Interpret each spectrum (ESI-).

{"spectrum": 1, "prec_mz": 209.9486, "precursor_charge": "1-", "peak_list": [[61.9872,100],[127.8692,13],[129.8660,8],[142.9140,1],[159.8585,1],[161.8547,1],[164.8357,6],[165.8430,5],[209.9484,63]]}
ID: Likely inorganic or metal-containing ion. Confidence 0.80. Retention time: 311 s. Energy setting: 40.

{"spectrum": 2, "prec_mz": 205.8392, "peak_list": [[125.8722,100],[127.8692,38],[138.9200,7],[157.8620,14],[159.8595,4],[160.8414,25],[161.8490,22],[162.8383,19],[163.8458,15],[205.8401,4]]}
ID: Likely inorganic or metal-containing ion. Confidence 0.80. Retention time: 311 s. Energy setting: 40.

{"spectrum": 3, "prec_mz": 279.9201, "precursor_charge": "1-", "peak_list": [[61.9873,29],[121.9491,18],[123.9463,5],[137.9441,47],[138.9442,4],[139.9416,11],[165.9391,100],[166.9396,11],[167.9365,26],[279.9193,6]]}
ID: Likely inorganic or metal-containing ion. Confidence 0.80. Retention time: 311 s. Energy setting: 40.

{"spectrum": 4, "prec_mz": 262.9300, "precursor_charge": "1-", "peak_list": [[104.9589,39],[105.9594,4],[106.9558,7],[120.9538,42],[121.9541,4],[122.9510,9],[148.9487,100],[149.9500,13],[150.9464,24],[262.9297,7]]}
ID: Likely inorganic or metal-containing ion. Confidence 0.80. Retention time: 312 s. Energy setting: 40.

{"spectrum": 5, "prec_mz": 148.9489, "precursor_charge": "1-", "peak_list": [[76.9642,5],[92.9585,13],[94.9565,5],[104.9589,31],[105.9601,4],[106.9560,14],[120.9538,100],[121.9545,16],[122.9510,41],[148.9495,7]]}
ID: Likely inorganic or metal-containing ion. Confidence 0.80. Retention time: 312 s. Energy setting: 40.

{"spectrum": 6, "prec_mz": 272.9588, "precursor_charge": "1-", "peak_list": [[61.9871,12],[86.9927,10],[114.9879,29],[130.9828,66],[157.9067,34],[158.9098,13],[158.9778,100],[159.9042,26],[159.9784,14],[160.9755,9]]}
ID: Likely inorganic or metal-containing ion. Confidence 0.80. Retention time: 312 s. Energy setting: 40.

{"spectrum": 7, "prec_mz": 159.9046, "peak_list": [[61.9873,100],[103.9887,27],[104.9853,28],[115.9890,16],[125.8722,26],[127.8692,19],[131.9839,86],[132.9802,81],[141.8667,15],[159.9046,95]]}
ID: Likely inorganic or metal-containing ion. Confidence 0.80. The spectrum may be mixed. Retention time: 312 s. Energy setting: 40.

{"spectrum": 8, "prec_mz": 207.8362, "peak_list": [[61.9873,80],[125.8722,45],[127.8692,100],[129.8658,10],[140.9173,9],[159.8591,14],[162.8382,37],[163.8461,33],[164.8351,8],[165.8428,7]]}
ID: Likely inorganic or metal-containing ion. Confidence 0.80. Retention time: 312 s. Energy setting: 40.

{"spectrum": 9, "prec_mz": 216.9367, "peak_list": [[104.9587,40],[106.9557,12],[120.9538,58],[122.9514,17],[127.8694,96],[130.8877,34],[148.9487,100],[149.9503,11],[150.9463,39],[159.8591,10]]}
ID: Likely inorganic or metal-containing ion. Confidence 0.80. Retention time: 312 s. Energy setting: 40.

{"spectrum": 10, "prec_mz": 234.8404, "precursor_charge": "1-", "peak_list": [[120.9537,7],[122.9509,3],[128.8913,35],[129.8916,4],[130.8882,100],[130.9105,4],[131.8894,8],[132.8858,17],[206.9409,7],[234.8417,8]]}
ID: Likely inorganic or metal-containing ion. Confidence 0.80. Retention time: 312 s. Energy setting: 40.

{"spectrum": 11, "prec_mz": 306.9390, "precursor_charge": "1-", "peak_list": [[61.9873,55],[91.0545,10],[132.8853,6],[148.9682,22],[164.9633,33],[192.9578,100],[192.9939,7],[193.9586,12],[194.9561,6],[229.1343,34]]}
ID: Likely inorganic or metal-containing ion. Confidence 0.80. The spectrum may be mixed. Retention time: 312 s. Energy setting: 40.

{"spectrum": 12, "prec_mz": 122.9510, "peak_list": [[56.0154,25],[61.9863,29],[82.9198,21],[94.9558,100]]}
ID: Likely inorganic or metal-containing ion. Confidence 0.65. Retention time: 312 s. Energy setting: 40.

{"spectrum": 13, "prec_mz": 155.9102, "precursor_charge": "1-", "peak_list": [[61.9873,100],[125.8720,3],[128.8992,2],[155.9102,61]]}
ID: Likely inorganic or metal-containing ion. Confidence 0.80. Retention time: 312 s. Energy setting: 40.

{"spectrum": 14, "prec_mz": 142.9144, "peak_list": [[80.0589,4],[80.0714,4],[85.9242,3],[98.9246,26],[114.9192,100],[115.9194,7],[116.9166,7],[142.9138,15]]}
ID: Likely inorganic or metal-containing ion. Confidence 0.80. Retention time: 313 s. Energy setting: 40.

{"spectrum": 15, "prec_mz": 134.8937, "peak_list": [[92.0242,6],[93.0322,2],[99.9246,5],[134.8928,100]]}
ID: Likely inorganic or metal-containing ion. This scan alone may not settle the call. Confidence 0.78. Retention time: 313 s. Energy setting: 40.

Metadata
Sample origin: Homo sapiens
MS platform: Thermo Q Exactive HF-X Orbitrap
Preparation in this study: Cells quenched in liquid nitrogen, ground and extracted with methanol:water 4:1 with internal standards, ultrasonicated, centrifuged; reversed-phase UPLC (HSS T3) with Q Exactive HF-X, positive and negative ion modes.
Material: gastric cancer cells
Strain: SNU-668 Erastin-resistant
Method: negative ion mode
Genotype: non-targeting control shRNA
Sample metadata: treatment: Control
Project: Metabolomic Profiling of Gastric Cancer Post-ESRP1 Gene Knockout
